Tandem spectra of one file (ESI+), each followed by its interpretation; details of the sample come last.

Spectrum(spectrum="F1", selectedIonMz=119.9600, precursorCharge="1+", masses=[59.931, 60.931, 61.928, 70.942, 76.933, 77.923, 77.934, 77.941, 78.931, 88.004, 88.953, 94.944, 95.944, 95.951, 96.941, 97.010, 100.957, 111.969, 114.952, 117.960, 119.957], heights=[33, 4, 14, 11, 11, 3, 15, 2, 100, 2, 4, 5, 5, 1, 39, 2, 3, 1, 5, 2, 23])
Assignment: Reads as inorganic or metal-containing ion. (p = 0.80). RT 11.9 min.

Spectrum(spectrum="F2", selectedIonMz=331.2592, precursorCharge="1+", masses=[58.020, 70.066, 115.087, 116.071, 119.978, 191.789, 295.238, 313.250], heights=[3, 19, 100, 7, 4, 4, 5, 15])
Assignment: Tentatively 3-hydroxylauroyl ornithine, CCCCCCCCCC(O)CC(=O)NC(CCCN)C(=O)O or a related isomer (C17H34N2O4, [M+H]+). Class: Carboxylic acids and derivatives. (p = 0.60). RT 4.3 min.
Ranked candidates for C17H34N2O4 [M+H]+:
- 3-hydroxylauroyl ornithine, CCCCCCCCCC(O)CC(=O)NC(CCCN)C(=O)O (0.60)
- none of these (0.40)

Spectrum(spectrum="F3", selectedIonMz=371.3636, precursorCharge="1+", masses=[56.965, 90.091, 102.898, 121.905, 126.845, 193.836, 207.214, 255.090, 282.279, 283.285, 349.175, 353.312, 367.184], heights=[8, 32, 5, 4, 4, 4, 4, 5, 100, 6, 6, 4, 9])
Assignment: Low-mass fragments fit 90.091 C4H12NO+. Candidate ion formulas, none certain: C22H47N2O2+, score 0.43. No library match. RT 6.3 min.

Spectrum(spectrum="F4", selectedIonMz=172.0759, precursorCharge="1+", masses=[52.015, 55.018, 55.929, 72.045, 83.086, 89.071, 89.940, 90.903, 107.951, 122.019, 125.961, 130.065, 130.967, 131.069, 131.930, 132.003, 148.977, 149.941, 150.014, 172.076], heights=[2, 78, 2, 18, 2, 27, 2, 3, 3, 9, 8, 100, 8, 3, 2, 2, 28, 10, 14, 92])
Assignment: Precursor loses C2H2O to 130.065. Tentatively Indole-3-propionic acid, O=C(O)CCc1c[nH]c2ccccc12 (C11H11NO2, [M+H-H2O]+). Class: Indoles and derivatives. (p = 0.55). RT 3.7 min.
Ranked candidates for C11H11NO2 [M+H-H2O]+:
- Indole-3-propionic acid, O=C(O)CCc1c[nH]c2ccccc12 (0.55)
- none of these (0.45)

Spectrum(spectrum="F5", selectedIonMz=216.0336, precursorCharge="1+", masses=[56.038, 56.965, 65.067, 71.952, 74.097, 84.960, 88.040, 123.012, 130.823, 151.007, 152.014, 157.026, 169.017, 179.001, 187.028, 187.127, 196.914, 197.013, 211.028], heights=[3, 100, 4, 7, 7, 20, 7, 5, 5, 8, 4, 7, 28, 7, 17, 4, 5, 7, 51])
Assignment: Probably not a sample metabolite as such: calcium adduct ion, CaC10H10NO2+. (p = 0.55). RT 3.0 min.

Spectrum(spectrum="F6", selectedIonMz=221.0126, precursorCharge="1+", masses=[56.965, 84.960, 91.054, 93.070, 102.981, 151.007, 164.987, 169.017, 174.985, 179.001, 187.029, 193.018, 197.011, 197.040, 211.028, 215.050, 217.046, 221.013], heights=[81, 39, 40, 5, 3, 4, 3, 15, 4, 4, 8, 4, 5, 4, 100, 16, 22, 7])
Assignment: Probably not a sample metabolite as such: calcium adduct ion, CaC9H9O4+. (p = 0.66). RT 3.0 min.

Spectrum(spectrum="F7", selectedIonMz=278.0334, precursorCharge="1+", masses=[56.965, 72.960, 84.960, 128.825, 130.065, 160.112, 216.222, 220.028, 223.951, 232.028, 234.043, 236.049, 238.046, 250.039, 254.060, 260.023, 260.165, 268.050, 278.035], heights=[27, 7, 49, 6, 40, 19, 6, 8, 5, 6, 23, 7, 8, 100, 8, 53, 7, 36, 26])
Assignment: Precursor loses H2O to 260.023, CO to 250.039, CO2 to 234.043. Low-mass fragments fit 130.065 C9H8N+. Often a marker: 130.065 (indole methylene); isomers are possible. No confident formula. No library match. RT 3.2 min.

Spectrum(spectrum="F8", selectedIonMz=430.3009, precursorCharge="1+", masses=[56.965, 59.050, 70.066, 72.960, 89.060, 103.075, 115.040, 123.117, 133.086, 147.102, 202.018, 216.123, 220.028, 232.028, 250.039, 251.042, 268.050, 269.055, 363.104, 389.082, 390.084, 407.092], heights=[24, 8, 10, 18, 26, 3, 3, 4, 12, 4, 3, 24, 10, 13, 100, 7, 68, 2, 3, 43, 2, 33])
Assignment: Composition C19H44NO9+; not identified further. This scan alone may not settle the call. Much of the strong signal is not assigned to this ion. RT 3.2 min.

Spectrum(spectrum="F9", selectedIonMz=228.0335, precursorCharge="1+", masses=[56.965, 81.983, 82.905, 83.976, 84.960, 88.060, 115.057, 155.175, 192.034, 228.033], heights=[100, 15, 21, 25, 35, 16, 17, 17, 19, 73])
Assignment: Reads as inorganic or metal-containing ion. (p = 0.65). RT 3.7 min.

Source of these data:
Species: Homo sapiens
Instrument: Q Exactive
Study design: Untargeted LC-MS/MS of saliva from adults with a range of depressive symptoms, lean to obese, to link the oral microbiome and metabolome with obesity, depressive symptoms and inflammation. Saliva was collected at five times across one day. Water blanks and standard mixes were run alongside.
Extract: 80% methanol
Material: saliva
Time: waking
Title: SEED - Saliva Dataset
Keywords: saliva, human, SEED
Repository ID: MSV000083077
